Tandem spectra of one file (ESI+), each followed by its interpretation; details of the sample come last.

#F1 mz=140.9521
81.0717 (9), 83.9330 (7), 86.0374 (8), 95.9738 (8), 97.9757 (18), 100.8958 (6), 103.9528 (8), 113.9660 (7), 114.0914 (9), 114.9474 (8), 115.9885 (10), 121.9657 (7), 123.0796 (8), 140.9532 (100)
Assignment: Reads as inorganic or metal-containing ion. Estimated probability 0.65. RT 10.1 min.

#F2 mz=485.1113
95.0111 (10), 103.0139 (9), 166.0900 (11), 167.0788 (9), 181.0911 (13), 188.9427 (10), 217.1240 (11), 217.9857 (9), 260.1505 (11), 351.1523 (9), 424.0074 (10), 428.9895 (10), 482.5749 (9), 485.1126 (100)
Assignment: Ion formula probably C23H21F3N2NaO3S+. Another ion of the same compound would help confirm this. Estimated probability 0.86. RT 10.1 min.
Peaks:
  103.0139 = C2H3N2O3+
  166.0900 = C6H16NO2S+
  181.0911 = C7H17O3S+
  188.9427 = C4F2NaO3S+
  485.1126 = C23H21F3N2NaO3S+ (precursor)

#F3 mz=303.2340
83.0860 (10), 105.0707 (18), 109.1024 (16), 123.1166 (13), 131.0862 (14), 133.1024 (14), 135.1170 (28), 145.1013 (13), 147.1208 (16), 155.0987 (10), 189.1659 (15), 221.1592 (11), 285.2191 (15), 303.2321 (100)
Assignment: Ranked ion formulas (unconfirmed): C17H35O2S+ (score 0.36, explains 64%). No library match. RT 9.9 min.

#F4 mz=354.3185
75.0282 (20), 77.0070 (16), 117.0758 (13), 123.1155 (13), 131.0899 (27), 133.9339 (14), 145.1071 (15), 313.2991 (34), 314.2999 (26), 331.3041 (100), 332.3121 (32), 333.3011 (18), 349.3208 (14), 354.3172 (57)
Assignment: No confident formula. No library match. RT 10.1 min.

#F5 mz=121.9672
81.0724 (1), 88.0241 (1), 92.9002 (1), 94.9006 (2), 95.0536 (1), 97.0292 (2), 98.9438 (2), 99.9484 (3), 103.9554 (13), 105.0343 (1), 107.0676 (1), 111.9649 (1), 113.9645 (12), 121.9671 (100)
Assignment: Reads as inorganic or metal-containing ion. Estimated probability 0.80. RT 9.9 min.

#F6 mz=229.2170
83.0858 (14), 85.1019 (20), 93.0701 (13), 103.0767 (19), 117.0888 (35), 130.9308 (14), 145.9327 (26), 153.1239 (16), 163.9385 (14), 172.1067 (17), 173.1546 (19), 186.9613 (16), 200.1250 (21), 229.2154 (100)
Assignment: Precursor loses C4H8 to 173.1546. No confident formula. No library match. RT 9.9 min.

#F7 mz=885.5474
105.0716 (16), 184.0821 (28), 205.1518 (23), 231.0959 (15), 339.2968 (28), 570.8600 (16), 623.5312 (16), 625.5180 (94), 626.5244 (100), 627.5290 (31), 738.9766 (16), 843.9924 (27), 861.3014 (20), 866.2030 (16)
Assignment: Probably PI 38:5, C47H81O13P, as [M+H]+. Some main peaks are unassigned, so the spectrum may be mixed. RT 10.1 min.

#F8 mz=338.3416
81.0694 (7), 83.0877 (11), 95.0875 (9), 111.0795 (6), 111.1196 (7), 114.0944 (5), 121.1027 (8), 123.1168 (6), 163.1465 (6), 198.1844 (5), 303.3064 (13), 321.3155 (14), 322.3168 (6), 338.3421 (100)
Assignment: Probably FA 22:1 amide, C22H43NO, as [M+H]+. RT 9.8 min.

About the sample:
Source: Mus musculus
Acquired on: maXis 4G
Study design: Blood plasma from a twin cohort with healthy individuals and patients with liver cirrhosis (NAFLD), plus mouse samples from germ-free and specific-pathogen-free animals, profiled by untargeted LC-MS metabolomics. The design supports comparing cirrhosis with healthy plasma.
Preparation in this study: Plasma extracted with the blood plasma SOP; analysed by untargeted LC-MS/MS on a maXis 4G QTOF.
Group: germ-free mouse
Project: Nobel twin study blood plasma
